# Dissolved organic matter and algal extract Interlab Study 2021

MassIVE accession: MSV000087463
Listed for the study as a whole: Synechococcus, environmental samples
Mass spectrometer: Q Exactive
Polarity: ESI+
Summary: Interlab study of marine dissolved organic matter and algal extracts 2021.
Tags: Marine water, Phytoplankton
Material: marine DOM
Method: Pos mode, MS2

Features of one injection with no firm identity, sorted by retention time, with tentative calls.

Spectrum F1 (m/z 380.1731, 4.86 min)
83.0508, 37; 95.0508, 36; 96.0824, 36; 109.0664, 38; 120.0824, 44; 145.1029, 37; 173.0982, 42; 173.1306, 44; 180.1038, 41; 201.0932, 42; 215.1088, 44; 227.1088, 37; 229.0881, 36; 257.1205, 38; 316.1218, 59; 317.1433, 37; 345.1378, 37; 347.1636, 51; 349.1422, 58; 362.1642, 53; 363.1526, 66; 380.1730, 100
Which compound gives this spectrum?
Best ion formula, uncertain: C19H26NO7+. Confidence 0.84.
Fragment ions: 83.0508 C5H7O+; 95.0508 C6H7O+; 109.0664 C7H9O+; 173.0982 C12H13O+; 180.1038 C10H14NO2+; 201.0932 C13H13O2+; 215.1088 C14H15O2+; 227.1088 C15H15O2+; 229.0881 C14H13O3+; 257.1205 C16H17O3+; 316.1218 C17H18NO5+; 317.1433 C18H21O5+; 345.1378 C19H21O6+; 362.1642 C19H24NO6+; 380.1730 C19H26NO7+ (precursor)

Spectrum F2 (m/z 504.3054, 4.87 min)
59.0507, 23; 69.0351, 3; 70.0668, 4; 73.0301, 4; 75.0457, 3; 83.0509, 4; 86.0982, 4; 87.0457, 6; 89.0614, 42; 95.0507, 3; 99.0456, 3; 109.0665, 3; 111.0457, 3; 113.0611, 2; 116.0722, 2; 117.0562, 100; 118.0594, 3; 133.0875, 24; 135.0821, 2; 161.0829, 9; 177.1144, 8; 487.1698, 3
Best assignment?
Likely COC(=O)COCCOCCOCCOCCOCCOCCOCCOCCOCCO (C21H42O12, [M+NH4]+). Class: Carboxylic acids and derivatives. Confidence 0.76.
Fragment ions: 59.0507 C3H7O+; 87.0457 C4H7O2+; 89.0614 C4H9O2+; 117.0562 C5H9O3+; 161.0829 C7H13O4+; 177.1144 C8H17O4+
Chance of each structure for C21H42O12 [M+NH4]+: COC(=O)COCCOCCOCCOCCOCCOCCOCCOCCOCCO 0.76; none of these 0.24

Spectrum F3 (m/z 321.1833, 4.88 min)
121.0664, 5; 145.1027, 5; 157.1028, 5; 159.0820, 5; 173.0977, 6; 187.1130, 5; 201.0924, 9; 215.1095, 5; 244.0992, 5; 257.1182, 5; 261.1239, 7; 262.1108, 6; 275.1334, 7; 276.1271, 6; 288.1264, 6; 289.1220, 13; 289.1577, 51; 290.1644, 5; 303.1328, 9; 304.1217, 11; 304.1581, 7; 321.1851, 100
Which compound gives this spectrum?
Precursor loses NH3 to 304.1581, CH4O to 289.1577, C2H7N to 276.1271, C3H9N to 262.1108. Formula candidates: C17H25N2O4+ 0.72. Assuming C17H25N2O4+: assigned ions: 304.1581 C17H22NO4+, 289.1577 C16H21N2O3+, 276.1271 C15H18NO4+, 262.1108 C14H16NO4+, 244.0992 C14H14NO3+, 215.1095 C14H15O2+, 201.0924 C13H13O2+, 187.1130 C13H15O+, 173.0977 C12H13O+, 159.0820 C11H11O+, 157.1028 C12H13+, 121.0664 C8H9O+.

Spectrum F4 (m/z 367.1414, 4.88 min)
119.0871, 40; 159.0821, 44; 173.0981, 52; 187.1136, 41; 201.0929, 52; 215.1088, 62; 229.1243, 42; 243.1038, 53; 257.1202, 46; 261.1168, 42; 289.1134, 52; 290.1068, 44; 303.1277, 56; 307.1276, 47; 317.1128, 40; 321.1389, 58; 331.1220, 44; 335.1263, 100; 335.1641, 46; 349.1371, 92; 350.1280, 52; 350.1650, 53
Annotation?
Likely formula C18H22O8 ([M+H]+, ion C18H23O8+). Confidence 0.94.
Fragment ions: 119.0871 C9H11+; 159.0821 C11H11O+; 173.0981 C12H13O+; 187.1136 C13H15O+; 201.0929 C13H13O2+; 215.1088 C14H15O2+; 229.1243 C15H17O2+; 243.1038 C15H15O3+; 257.1202 C16H17O3+; 331.1220 C18H19O6+

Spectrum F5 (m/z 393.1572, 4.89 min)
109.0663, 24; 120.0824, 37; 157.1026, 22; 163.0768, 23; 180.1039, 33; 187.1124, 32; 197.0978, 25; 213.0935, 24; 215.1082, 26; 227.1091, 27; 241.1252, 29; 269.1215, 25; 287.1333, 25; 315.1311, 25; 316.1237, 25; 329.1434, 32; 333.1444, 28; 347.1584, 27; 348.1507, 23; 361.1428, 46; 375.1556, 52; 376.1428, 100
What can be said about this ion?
Precursor loses CH2O2 + H2O to 329.1434, C6H12O6 to 213.0935. Fragments with one fitting formula: 157.1026 C12H13+, 120.0824 C8H10N+, 109.0663 C7H9O+. Possible markers: 120.0824 (phenylalanine immonium).

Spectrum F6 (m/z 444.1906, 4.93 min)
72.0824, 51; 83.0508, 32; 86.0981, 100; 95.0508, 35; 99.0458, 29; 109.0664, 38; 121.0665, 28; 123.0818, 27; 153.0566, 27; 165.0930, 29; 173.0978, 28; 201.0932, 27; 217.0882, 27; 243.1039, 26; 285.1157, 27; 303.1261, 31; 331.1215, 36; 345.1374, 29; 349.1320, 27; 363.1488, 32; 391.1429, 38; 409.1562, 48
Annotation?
Best ion formula, uncertain: C20H30NO10+. This ion alone may not settle the call. Confidence 0.86.
Fragment ions: 72.0824 C4H10N+; 83.0508 C5H7O+; 86.0981 C5H12N+; 95.0508 C6H7O+; 99.0458 C5H7O2+; 109.0664 C7H9O+; 121.0665 C8H9O+; 153.0566 C8H9O3+; 165.0930 C10H13O2+; 173.0978 C12H13O+; 201.0932 C13H13O2+; 217.0882 C13H13O3+; 243.1039 C15H15O3+; 285.1157 C17H17O4+; 303.1261 C17H19O5+; 331.1215 C18H19O6+; 345.1374 C19H21O6+; 349.1320 C18H21O7+; 363.1488 C19H23O7+; 391.1429 C20H23O8+

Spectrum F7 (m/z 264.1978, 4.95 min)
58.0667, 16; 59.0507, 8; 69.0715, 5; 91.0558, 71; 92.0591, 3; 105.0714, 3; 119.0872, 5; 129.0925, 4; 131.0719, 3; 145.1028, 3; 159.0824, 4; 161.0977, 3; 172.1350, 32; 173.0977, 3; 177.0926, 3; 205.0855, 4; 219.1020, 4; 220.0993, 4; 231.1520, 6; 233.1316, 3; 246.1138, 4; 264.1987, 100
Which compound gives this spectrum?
Formula candidates: C16H26NO2+ 0.57. The first would be C16H25NO2 as [M+H]+. Assuming C16H26NO2+: fragment formulas: 177.0926 C11H13O2+, 172.1350 C9H18NO2+, 161.0977 C11H13O+, 129.0925 C7H13O2+, 119.0872 C9H11+, 105.0714 C8H9+, 91.0558 C7H7+, 69.0715 C5H9+, 59.0507 C3H7O+, 58.0667 C3H8N+.

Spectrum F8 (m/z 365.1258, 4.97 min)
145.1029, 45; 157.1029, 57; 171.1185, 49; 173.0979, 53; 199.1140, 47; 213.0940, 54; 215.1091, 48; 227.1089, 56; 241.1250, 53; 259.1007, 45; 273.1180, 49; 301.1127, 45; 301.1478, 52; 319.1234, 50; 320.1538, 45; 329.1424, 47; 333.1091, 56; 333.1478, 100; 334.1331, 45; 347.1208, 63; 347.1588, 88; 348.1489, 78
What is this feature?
Best ion formula, uncertain: C18H21O8+. A better scan would help confirm this.

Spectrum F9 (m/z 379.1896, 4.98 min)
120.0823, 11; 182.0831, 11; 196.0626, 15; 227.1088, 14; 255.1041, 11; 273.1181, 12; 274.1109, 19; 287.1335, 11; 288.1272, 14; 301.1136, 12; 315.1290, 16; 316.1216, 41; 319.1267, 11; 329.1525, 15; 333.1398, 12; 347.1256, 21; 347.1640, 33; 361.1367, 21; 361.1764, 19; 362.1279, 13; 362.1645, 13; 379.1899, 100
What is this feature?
Precursor loses NH3 to 362.1645, CH4O to 347.1640, C3H9NO2 to 288.1272. Fragments with one fitting formula: 120.0823 C8H10N+. Possible markers: 120.0823 (phenylalanine immonium).

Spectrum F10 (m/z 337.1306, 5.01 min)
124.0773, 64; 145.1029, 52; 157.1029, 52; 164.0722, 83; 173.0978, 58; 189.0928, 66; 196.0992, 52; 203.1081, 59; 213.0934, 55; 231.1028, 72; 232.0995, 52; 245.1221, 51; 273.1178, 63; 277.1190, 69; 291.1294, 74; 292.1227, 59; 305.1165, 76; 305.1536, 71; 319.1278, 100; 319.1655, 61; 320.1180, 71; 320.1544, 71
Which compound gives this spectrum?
Best ion formula, uncertain: C17H21O7+.

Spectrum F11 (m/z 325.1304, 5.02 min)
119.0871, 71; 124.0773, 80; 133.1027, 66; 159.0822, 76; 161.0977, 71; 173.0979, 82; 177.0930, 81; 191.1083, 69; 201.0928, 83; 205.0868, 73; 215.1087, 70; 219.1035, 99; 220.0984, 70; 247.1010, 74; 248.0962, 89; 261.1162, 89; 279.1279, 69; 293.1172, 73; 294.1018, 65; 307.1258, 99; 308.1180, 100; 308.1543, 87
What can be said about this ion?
Likely formula C16H20O7 ([M+H]+, ion C16H21O7+). Confidence 0.84.
Fragment ions: 119.0871 C9H11+; 159.0822 C11H11O+; 161.0977 C11H13O+; 173.0979 C12H13O+; 177.0930 C11H13O2+; 191.1083 C12H15O2+; 201.0928 C13H13O2+; 215.1087 C14H15O2+; 219.1035 C13H15O3+; 261.1162 C15H17O4+

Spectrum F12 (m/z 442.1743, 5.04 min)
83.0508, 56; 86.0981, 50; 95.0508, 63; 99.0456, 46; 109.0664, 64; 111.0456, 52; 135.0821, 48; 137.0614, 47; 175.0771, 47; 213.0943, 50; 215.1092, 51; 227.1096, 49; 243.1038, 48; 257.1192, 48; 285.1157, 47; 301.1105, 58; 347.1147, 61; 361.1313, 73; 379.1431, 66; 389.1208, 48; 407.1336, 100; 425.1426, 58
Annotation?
The ion is C20H28NO10+. Confidence 1.00.
Fragment ions: 83.0508 C5H7O+; 95.0508 C6H7O+; 99.0456 C5H7O2+; 109.0664 C7H9O+; 111.0456 C6H7O2+; 137.0614 C8H9O2+; 175.0771 C11H11O2+; 213.0943 C14H13O2+; 215.1092 C14H15O2+; 227.1096 C15H15O2+; 243.1038 C15H15O3+; 257.1192 C16H17O3+; 285.1157 C17H17O4+; 301.1105 C17H17O5+; 347.1147 C18H19O7+; 361.1313 C19H21O7+; 379.1431 C19H23O8+

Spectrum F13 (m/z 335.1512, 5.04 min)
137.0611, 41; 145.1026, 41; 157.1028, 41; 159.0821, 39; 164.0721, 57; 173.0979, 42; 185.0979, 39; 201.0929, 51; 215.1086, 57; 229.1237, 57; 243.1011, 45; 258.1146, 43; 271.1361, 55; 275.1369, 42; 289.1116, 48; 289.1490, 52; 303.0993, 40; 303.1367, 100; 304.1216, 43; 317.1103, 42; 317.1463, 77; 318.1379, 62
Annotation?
Likely formula C18H22O6 ([M+H]+, ion C18H23O6+). Confidence 0.89.
Fragment ions: 137.0611 C8H9O2+; 157.1028 C12H13+; 159.0821 C11H11O+; 173.0979 C12H13O+; 185.0979 C13H13O+; 201.0929 C13H13O2+; 215.1086 C14H15O2+; 229.1237 C15H17O2+; 271.1361 C17H19O3+; 289.1116 C16H17O5+

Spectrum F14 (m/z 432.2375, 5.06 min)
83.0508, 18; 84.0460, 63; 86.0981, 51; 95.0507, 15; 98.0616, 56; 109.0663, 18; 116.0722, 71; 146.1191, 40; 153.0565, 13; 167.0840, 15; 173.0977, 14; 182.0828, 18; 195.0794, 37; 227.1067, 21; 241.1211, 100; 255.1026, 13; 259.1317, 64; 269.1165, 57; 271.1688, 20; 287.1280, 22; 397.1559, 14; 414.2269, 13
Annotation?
Formula candidates: C19H34N3O8+ 0.58. The first would be C19H33N3O8 as [M+H]+. Assuming C19H34N3O8+: assigned ions: 414.2269 C19H32N3O7+, 287.1280 C12H19N2O6+, 271.1688 C13H23N2O4+, 269.1165 C12H17N2O5+, 259.1317 C11H19N2O5+, 241.1211 C11H17N2O4+, 195.0794 C9H11N2O3+, 182.0828 C9H12NO3+, 173.0977 C12H13O+, 167.0840 C8H11N2O2+, 153.0565 C8H9O3+, 146.1191 C7H16NO2+, 116.0722 C5H10NO2+, 109.0663 C7H9O+, 98.0616 C5H8NO+, 95.0507 C6H7O+, 86.0981 C5H12N+, 84.0460 C4H6NO+, 83.0508 C5H7O+.

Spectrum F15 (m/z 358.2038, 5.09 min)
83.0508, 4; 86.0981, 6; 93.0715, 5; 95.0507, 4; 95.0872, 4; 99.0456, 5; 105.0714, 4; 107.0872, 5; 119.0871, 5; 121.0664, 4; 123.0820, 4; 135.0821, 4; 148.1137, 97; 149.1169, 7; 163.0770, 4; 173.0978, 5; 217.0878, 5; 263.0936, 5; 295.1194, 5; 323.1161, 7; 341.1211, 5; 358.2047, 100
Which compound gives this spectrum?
Best ion formula, uncertain: C21H28NO4+. Confidence 0.89.
Fragment ions: 83.0508 C5H7O+; 86.0981 C5H12N+; 93.0715 C7H9+; 95.0507 C6H7O+; 95.0872 C7H11+; 99.0456 C5H7O2+; 105.0714 C8H9+; 107.0872 C8H11+; 119.0871 C9H11+; 121.0664 C8H9O+; 148.1137 C10H14N+; 163.0770 C10H11O2+; 173.0978 C12H13O+; 217.0878 C13H13O3+; 358.2047 C21H28NO4+ (precursor)

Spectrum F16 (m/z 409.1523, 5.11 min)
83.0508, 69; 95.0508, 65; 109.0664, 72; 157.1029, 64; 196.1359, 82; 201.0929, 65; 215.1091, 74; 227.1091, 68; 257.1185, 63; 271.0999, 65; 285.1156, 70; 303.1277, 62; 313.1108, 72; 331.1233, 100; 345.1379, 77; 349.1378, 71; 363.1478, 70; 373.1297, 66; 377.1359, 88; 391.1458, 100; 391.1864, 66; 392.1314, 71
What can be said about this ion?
Best ion formula, uncertain: C20H25O9+. Class: Prenol lipids. Confidence 0.85.
Fragment ions: 83.0508 C5H7O+; 95.0508 C6H7O+; 109.0664 C7H9O+; 157.1029 C12H13+; 201.0929 C13H13O2+; 215.1091 C14H15O2+; 227.1091 C15H15O2+; 271.0999 C16H15O4+; 285.1156 C17H17O4+; 313.1108 C18H17O5+; 345.1379 C19H21O6+; 363.1478 C19H23O7+

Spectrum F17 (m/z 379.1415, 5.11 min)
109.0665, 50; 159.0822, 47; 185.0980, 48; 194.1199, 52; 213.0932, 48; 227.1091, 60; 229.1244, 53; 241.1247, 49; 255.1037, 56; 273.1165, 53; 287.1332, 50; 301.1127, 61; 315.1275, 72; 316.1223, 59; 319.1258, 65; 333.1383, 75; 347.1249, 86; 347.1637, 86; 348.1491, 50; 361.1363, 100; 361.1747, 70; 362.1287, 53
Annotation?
Best ion formula, uncertain: C19H23O8+. Confidence 0.81.
Fragment ions: 109.0665 C7H9O+; 159.0822 C11H11O+; 185.0980 C13H13O+; 213.0932 C14H13O2+; 227.1091 C15H15O2+; 229.1244 C15H17O2+; 241.1247 C16H17O2+; 255.1037 C16H15O3+; 273.1165 C16H17O4+; 315.1275 C18H19O5+; 333.1383 C18H21O6+

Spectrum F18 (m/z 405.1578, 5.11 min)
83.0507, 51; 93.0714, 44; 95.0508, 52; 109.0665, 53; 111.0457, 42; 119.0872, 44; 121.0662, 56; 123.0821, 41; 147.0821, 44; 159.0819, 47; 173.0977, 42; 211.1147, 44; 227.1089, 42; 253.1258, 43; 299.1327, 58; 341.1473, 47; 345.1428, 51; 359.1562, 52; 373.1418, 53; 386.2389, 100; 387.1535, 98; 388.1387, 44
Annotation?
Best ion formula, uncertain: C21H25O8+. Confidence 0.81.
Fragment ions: 83.0507 C5H7O+; 93.0714 C7H9+; 95.0508 C6H7O+; 109.0665 C7H9O+; 111.0457 C6H7O2+; 119.0872 C9H11+; 121.0662 C8H9O+; 147.0821 C10H11O+; 159.0819 C11H11O+; 173.0977 C12H13O+; 211.1147 C15H15O+; 227.1089 C15H15O2+; 253.1258 C17H17O2+; 299.1327 C18H19O4+

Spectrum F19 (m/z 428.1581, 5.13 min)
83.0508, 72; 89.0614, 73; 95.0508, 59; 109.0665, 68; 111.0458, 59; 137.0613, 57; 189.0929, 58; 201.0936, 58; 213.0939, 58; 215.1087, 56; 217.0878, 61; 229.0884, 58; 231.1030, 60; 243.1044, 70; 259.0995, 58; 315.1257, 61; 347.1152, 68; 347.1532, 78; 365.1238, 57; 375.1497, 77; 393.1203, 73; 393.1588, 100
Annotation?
Best ion formula, uncertain: C19H26NO10+. Confidence 0.56.
Fragment ions: 83.0508 C5H7O+; 89.0614 C4H9O2+; 95.0508 C6H7O+; 109.0665 C7H9O+; 111.0458 C6H7O2+; 137.0613 C8H9O2+; 189.0929 C12H13O2+; 201.0936 C13H13O2+; 213.0939 C14H13O2+; 215.1087 C14H15O2+; 217.0878 C13H13O3+; 229.0884 C14H13O3+; 231.1030 C14H15O3+; 243.1044 C15H15O3+; 259.0995 C15H15O4+; 315.1257 C18H19O5+; 347.1152 C18H19O7+

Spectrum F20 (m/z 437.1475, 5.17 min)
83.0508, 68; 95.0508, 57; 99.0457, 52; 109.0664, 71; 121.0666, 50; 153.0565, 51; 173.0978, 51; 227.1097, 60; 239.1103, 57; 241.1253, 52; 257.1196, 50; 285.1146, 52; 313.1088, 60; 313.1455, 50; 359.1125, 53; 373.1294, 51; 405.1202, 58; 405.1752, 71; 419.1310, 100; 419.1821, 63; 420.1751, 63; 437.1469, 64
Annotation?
The ion is C21H25O10+. Confidence 0.93.
Fragment ions: 83.0508 C5H7O+; 95.0508 C6H7O+; 99.0457 C5H7O2+; 109.0664 C7H9O+; 121.0666 C8H9O+; 153.0565 C8H9O3+; 173.0978 C12H13O+; 227.1097 C15H15O2+; 239.1103 C16H15O2+; 241.1253 C16H17O2+; 257.1196 C16H17O3+; 285.1146 C17H17O4+; 313.1455 C19H21O4+; 437.1469 C21H25O10+ (precursor)

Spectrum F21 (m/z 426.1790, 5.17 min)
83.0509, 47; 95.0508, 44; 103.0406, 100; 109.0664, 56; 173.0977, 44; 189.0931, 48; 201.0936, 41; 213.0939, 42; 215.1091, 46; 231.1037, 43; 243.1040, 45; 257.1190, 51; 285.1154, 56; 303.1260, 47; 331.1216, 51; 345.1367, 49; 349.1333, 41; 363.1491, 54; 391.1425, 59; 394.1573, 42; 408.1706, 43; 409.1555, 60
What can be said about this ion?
The ion is C20H28NO9+. A better scan would help confirm this. Confidence 0.96.
Fragment ions: 83.0509 C5H7O+; 95.0508 C6H7O+; 103.0406 C4H7O3+; 109.0664 C7H9O+; 173.0977 C12H13O+; 189.0931 C12H13O2+; 201.0936 C13H13O2+; 213.0939 C14H13O2+; 215.1091 C14H15O2+; 231.1037 C14H15O3+; 243.1040 C15H15O3+; 257.1190 C16H17O3+; 285.1154 C17H17O4+; 303.1260 C17H19O5+; 331.1216 C18H19O6+; 345.1367 C19H21O6+; 349.1333 C18H21O7+; 363.1491 C19H23O7+; 391.1425 C20H23O8+; 408.1706 C20H26NO8+; 409.1555 C20H25O9+

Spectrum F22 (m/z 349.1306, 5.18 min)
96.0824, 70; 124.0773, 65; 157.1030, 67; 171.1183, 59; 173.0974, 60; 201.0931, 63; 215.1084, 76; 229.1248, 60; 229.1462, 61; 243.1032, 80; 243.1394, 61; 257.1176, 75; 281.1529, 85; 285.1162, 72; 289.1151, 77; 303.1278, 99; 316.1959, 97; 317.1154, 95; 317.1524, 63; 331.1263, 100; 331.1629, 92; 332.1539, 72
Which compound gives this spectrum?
Likely formula C18H20O7 ([M+H]+, ion C18H21O7+). Confidence 0.88.
Fragment ions: 157.1030 C12H13+; 171.1183 C13H15+; 173.0974 C12H13O+; 201.0931 C13H13O2+; 215.1084 C14H15O2+; 229.1248 C15H17O2+; 243.1032 C15H15O3+; 243.1394 C16H19O2+; 285.1162 C17H17O4+
